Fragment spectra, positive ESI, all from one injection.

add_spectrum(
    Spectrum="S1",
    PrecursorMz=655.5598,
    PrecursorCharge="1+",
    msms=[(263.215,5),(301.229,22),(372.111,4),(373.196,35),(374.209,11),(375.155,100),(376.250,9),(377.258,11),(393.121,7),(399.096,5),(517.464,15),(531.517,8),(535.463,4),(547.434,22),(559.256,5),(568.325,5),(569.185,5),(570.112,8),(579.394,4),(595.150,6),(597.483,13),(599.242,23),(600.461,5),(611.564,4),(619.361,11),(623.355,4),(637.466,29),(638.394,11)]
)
Best ion formula, uncertain: C38H75N2O6+. A better scan would help confirm this. Retention time: 8.8 min.

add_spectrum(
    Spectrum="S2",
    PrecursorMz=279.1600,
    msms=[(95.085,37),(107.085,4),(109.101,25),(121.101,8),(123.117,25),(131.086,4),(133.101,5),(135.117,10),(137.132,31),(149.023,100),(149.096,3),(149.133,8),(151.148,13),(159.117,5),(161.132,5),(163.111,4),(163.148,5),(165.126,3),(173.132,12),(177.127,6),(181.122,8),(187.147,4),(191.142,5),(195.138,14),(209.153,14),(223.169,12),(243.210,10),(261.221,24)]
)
Tentative formulas, best first: C13H27O4S+ (85% of fragment height). By mass alone: 173.132 C13H17+, 163.148 C12H19+, 161.132 C12H17+, 151.148 C11H19+, 149.133 C11H17+, 137.132 C10H17+, 135.117 C10H15+, 123.117 C9H15+, 121.101 C9H13+, 109.101 C8H13+, 95.085 C7H11+. Retention time: 8.4 min.

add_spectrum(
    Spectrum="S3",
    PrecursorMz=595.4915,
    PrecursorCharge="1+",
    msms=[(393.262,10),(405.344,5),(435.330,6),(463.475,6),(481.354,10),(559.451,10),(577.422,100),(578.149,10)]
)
Best ion formula, uncertain: C36H67O6+. This ion alone may not settle the call. Much of the strong signal is not assigned to this ion. Retention time: 8.3 min.

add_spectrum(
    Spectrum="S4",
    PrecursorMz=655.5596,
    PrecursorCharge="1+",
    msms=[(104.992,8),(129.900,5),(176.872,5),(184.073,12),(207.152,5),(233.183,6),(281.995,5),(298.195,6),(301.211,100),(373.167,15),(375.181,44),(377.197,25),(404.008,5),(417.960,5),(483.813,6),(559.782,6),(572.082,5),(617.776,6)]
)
Best ion formula, uncertain: C38H75N2O6+. A better scan would help confirm this. Estimated probability 0.74. Retention time: 8.6 min.
Assigned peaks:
  184.073: C9H12O4+•
  301.211: C15H29N2O4+

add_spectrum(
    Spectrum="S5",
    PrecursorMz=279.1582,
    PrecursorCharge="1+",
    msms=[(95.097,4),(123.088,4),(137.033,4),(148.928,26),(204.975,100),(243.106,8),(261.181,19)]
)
Composition C16H23O4+; not identified further. A better scan would help confirm this. Much of the strong signal is not assigned to this ion. Retention time: 8.9 min.

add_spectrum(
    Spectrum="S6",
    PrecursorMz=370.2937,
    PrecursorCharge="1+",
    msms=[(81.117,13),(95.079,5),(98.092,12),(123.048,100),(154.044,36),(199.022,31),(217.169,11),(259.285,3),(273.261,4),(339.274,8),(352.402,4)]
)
Best ion formula, uncertain: C21H40NO4+. A better scan would help confirm this. Much of the strong signal is not assigned to this ion. Retention time: 8.4 min.

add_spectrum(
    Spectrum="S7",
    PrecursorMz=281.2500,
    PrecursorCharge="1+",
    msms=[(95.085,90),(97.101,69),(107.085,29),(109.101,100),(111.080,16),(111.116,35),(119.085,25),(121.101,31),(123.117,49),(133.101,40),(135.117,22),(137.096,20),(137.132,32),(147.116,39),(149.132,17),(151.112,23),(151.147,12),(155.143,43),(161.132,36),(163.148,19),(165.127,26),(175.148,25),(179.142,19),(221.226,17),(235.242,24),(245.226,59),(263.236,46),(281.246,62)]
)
Unknown. Retention time: 8.8 min.

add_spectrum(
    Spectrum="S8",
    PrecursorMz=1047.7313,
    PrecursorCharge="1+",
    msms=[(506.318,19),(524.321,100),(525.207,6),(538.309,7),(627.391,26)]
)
Best ion formula, uncertain: C52H109N2O14P2+. This ion alone may not settle the call. Much of the strong signal is not assigned to this ion. Retention time: 9.0 min.

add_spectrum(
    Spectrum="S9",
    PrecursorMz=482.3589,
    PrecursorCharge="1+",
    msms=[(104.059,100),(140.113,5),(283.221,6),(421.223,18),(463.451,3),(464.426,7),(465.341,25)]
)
Composition C24H53NO6P+; not identified further. A better scan would help confirm this. Retention time: 8.3 min.

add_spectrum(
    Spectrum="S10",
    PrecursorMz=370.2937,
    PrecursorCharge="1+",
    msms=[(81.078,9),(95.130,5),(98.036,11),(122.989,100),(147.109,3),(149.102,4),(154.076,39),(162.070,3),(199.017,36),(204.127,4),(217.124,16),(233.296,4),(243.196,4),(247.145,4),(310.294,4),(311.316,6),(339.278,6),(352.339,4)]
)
Best ion formula, uncertain: C21H40NO4+. A better scan would help confirm this. Much of the strong signal is not assigned to this ion. Retention time: 8.7 min.

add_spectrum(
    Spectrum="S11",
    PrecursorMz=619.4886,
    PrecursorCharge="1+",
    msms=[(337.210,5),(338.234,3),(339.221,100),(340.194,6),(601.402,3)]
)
Best ion formula, uncertain: C36H68NaO6+. A better scan would help confirm this. Much of the strong signal is not assigned to this ion. Retention time: 8.6 min.

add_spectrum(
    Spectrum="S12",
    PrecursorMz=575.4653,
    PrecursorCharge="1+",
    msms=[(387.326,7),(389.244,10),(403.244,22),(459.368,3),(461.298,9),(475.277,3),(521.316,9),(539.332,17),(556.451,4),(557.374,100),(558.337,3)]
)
Composition C36H63O5+; not identified further. A better scan would help confirm this. Much of the strong signal is not assigned to this ion. Retention time: 8.5 min.

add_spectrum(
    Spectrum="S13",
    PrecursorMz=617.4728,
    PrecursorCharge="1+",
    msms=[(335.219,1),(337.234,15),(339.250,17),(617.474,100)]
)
Best ion formula, uncertain: C36H66NaO6+. Estimated probability 0.68. Retention time: 8.4 min.
Assigned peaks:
  335.219: C18H32NaO4+
  337.234: C18H34NaO4+
  339.250: C18H36NaO4+
  617.474: C36H66NaO6+ (precursor)

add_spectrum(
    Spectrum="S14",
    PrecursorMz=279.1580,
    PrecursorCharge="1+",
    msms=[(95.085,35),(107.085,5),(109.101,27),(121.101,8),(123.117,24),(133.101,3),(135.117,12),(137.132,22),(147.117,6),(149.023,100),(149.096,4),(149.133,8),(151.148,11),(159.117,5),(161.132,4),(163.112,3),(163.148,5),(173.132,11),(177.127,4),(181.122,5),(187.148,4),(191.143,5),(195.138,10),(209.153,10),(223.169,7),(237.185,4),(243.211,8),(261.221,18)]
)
Ion C16H23O4+, likely [M+H]+ of C16H22O4; structure open. Class: Benzene and substituted derivatives. A better scan would help confirm this. Estimated probability 0.89. Retention time: 8.7 min.
Chance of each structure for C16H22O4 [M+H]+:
  Dibutyl phthalate, CCCCOC(=O)c1ccccc1C(=O)OCCCC, p=0.18
  Diisobutyl phthalate, CC(C)COC(=O)c1ccccc1C(=O)OCC(C)C, p=0.10
  MEHP, CCCCC(CC)COC(=O)c1ccccc1C(=O)O, p=0.05
  Octyl hydrogen phthalate, CCCCCCCCOC(=O)c1ccccc1C(=O)O, p=0.04
  none of these, p=0.63
Assigned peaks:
  95.085: C7H11+
  107.085: C8H11+
  109.101: C8H13+
  121.101: C9H13+
  123.117: C9H15+
  135.117: C10H15+
  137.132: C10H17+
  147.117: C11H15+
  149.023: C8H5O3+
  149.133: C11H17+
  151.148: C11H19+
  159.117: C12H15+
  161.132: C12H17+
  163.148: C12H19+
  173.132: C13H17+
  177.127: C12H17O+
  181.122: C11H17O2+
  187.148: C14H19+
  191.143: C13H19O+
  195.138: C12H19O2+
  209.153: C13H21O2+
  223.169: C14H23O2+

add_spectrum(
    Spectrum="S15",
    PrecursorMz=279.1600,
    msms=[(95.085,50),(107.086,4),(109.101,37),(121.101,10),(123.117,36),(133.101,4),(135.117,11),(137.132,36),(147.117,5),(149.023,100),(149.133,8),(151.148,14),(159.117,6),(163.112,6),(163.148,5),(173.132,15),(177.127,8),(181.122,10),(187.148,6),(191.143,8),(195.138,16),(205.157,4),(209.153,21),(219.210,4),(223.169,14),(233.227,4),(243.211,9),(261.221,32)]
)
Tentative formulas, best first: C13H27O4S+ (82% of fragment height). By mass alone: 173.132 C13H17+, 163.148 C12H19+, 163.112 C11H15O+, 159.117 C12H15+, 151.148 C11H19+, 147.117 C11H15+, 137.132 C10H17+, 135.117 C10H15+, 123.117 C9H15+, 121.101 C9H13+, 109.101 C8H13+, 95.085 C7H11+. Retention time: 8.2 min.

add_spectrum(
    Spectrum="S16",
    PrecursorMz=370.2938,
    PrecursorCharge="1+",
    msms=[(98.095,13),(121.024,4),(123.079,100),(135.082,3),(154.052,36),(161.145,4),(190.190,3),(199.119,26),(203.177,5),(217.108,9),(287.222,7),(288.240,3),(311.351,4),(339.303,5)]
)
Best ion formula, uncertain: C21H40NO4+. Estimated probability 0.54. Retention time: 8.8 min.
Assigned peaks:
  123.079: C8H11O+
  287.222: C16H31O4+

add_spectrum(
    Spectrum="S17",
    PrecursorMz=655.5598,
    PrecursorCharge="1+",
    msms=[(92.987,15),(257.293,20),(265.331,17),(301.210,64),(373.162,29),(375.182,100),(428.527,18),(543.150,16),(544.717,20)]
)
Best ion formula, uncertain: C38H75N2O6+. A better scan would help confirm this. Retention time: 8.8 min.

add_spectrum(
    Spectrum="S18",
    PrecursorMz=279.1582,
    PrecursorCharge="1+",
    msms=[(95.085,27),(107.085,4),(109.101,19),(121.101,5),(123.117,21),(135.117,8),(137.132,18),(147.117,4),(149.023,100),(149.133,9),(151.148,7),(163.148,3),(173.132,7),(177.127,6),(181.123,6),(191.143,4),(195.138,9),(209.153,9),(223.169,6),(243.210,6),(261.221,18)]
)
Ion C16H23O4+, likely [M+H]+ of C16H22O4; structure open. Class: Benzene and substituted derivatives. Estimated probability 0.98. Retention time: 8.8 min.
Chance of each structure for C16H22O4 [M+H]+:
  Dibutyl phthalate, CCCCOC(=O)c1ccccc1C(=O)OCCCC, p=0.30
  Diisobutyl phthalate, CC(C)COC(=O)c1ccccc1C(=O)OCC(C)C, p=0.10
  MEHP, CCCCC(CC)COC(=O)c1ccccc1C(=O)O, p=0.04
  none of these, p=0.56
Assigned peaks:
  95.085: C7H11+
  109.101: C8H13+
  121.101: C9H13+
  123.117: C9H15+
  135.117: C10H15+
  137.132: C10H17+
  147.117: C11H15+
  149.023: C8H5O3+
  149.133: C11H17+
  151.148: C11H19+
  173.132: C13H17+
  177.127: C12H17O+
  181.123: C11H17O2+
  195.138: C12H19O2+
  209.153: C13H21O2+
  223.169: C14H23O2+

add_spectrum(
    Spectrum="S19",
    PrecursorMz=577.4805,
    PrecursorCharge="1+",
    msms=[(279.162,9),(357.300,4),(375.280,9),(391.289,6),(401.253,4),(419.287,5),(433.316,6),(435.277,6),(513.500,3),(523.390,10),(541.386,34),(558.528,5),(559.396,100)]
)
Composition C36H65O5+; not identified further. A better scan would help confirm this. Much of the strong signal is not assigned to this ion. Retention time: 8.2 min.

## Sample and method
Organism or sample type: Homo sapiens
Acquired on: LTQ Velos ETD
Run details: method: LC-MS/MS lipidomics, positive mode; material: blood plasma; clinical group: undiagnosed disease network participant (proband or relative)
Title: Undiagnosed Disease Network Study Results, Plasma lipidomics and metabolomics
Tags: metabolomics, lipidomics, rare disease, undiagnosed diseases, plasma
